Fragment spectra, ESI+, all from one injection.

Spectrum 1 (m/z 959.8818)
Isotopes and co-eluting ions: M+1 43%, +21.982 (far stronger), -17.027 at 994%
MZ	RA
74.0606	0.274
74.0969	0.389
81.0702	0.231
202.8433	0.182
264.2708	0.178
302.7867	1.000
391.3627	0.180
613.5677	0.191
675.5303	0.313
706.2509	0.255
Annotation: Ion formula probably C61H116NO6+. The selected precursor is its M+1 isotope peak. It comes off at 21.1 min. Energy setting: 30.

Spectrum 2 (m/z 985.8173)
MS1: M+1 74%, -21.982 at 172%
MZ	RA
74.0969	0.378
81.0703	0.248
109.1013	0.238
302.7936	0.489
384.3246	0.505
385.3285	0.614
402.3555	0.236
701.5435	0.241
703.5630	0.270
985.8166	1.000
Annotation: Ion formula probably C63H110NaO6+. Another ion of the same compound would help confirm this. It comes off at 21.1 min. Energy setting: 30.

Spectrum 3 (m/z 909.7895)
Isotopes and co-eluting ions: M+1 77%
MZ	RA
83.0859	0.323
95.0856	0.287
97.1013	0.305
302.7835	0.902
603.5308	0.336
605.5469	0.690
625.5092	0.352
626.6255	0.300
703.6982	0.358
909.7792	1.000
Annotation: Ion formula probably C57H106NaO6+. Another ion of the same compound would help confirm this. It comes off at 21.1 min. Energy setting: 30.

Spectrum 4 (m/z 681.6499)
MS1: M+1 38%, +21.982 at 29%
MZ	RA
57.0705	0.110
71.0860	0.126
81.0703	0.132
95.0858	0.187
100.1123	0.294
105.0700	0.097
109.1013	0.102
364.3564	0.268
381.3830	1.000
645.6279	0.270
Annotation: No formula scored well. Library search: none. It comes off at 21.1 min. Energy setting: 30.

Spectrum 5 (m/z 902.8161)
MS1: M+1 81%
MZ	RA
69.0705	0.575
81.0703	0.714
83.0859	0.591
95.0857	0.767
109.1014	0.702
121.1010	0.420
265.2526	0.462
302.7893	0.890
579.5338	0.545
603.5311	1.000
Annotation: No formula scored well. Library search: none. It comes off at 21.1 min. Energy setting: 30.

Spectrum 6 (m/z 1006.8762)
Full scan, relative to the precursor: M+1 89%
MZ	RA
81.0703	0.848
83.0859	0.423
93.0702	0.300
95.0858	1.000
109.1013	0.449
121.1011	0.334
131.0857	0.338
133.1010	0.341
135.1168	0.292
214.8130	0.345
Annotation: No formula scored well. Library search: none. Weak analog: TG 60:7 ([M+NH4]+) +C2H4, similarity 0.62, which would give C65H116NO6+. It comes off at 21.1 min. Energy setting: 30.

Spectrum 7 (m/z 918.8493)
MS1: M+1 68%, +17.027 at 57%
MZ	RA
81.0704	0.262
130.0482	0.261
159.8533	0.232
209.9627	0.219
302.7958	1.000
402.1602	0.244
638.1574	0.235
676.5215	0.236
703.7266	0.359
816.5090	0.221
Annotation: The ion is C58H112NO6+. A better scan would help confirm this. Some main peaks are unassigned, so the spectrum may be mixed. It comes off at 21.2 min. Energy setting: 30.

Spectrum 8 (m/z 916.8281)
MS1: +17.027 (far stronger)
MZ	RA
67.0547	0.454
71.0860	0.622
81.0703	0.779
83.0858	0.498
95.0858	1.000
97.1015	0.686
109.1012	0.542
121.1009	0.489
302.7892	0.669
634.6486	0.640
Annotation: Ion formula probably C58H110NO6+. It comes off at 21.2 min. Energy setting: 30.
Peak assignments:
- 121.1009 = C9H13+
- 109.1012 = C8H13+
- 97.1015 = C7H13+
- 95.0858 = C7H11+
- 83.0858 = C6H11+
- 81.0703 = C6H9+
- 71.0860 = C5H11+
- 67.0547 = C5H7+

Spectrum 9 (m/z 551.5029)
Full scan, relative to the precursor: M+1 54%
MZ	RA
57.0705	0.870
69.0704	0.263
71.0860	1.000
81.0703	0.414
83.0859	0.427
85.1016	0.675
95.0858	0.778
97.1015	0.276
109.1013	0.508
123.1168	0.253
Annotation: Ion formula probably C35H67O4+. It comes off at 21.2 min. Energy setting: 30.
Peak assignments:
- 123.1168 = C9H15+
- 109.1013 = C8H13+
- 97.1015 = C7H13+
- 95.0858 = C7H11+
- 85.1016 = C6H13+
- 83.0859 = C6H11+
- 81.0703 = C6H9+
- 71.0860 = C5H11+
- 69.0704 = C5H9+
- 57.0705 = C4H9+

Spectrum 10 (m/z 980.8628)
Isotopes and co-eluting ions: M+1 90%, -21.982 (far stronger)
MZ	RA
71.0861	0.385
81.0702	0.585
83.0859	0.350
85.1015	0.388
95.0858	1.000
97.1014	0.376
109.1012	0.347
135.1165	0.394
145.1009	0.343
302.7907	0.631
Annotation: Ion formula probably C63H114NO6+. It comes off at 21.2 min. Energy setting: 30.
Peak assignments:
- 145.1009 = C11H13+
- 135.1165 = C10H15+
- 109.1012 = C8H13+
- 97.1014 = C7H13+
- 95.0858 = C7H11+
- 85.1015 = C6H13+
- 83.0859 = C6H11+
- 81.0702 = C6H9+
- 71.0861 = C5H11+

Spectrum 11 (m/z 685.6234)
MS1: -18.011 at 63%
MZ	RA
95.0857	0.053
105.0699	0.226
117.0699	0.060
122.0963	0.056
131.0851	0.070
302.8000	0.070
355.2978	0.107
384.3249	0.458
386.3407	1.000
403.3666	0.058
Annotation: No formula scored well. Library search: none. It comes off at 21.2 min. Energy setting: 30.

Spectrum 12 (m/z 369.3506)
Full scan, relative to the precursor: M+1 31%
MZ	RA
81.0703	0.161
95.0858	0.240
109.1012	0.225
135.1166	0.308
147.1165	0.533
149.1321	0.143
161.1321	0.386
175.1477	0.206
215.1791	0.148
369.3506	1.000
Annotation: [M+H-2H2O]+ of C27H48O2; a weak lead is 5-beta-cholestan-3-beta,6-beta-diol, CC(C)CCCC(C)C1CCC2C3CC(O)C4CC(O)CCC4(C)C3CCC12C or something close to it. Class: Steroids and steroid derivatives. It comes off at 21.2 min. Energy setting: 30.
Peak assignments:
- 369.3506 = C27H45+ precursor
- 215.1791 = C16H23+ (loss of C11H22)
- 175.1477 = C13H19+ (loss of C14H26)
- 161.1321 = C12H17+
- 149.1321 = C11H17+
- 147.1165 = C11H15+
- 135.1166 = C10H15+
- 109.1012 = C8H13+
- 95.0858 = C7H11+
- 81.0703 = C6H9+
Candidates, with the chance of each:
- 30% Cholesterol, CC(C)CCCC(C)C1CCC2C3CC=C4CC(O)CCC4(C)C3CCC12C as [M+H-H2O]+
- 5% 5-beta-cholestan-3-beta,6-beta-diol, CC(C)CCCC(C)C1CCC2C3CC(O)C4CC(O)CCC4(C)C3CCC12C as [M+H-2H2O]+
- 65% something else

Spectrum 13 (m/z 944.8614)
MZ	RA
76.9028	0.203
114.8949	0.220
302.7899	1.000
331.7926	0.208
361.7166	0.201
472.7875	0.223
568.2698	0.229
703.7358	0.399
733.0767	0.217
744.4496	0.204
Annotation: The ion is C60H114NO6+. A better scan would help confirm this. Some main peaks are unassigned, so the spectrum may be mixed. It comes off at 21.2 min. Energy setting: 30.

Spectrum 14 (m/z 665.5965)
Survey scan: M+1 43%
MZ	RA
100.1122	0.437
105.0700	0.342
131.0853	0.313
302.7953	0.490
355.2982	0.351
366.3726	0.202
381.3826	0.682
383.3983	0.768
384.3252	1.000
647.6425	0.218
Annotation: No formula scored well. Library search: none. It comes off at 21.2 min. Energy setting: 30.

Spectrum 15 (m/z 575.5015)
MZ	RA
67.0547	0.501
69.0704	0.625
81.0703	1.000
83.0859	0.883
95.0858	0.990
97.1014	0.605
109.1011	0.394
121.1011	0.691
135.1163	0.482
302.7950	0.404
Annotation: Ion C37H67O4+, likely [M+H-H2O]+ of C37H68O5; structure open. Class: Glycerolipids. It comes off at 21.2 min. Energy setting: 30.
Peak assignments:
- 135.1163 = C10H15+
- 121.1011 = C9H13+
- 109.1011 = C8H13+
- 97.1014 = C7H13+
- 95.0858 = C7H11+
- 83.0859 = C6H11+
- 81.0703 = C6H9+
- 69.0704 = C5H9+
- 67.0547 = C5H7+

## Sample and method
Instrument: Thermo Q Exactive HF-X Orbitrap
Run type: pooled QC
Method: data-dependent MS2, positive mode
Sample: chromatography: Reversed phase; Thermo Accucore C30 (150 x 2.1mm,2.6um); material: Hep3B Cells
Title: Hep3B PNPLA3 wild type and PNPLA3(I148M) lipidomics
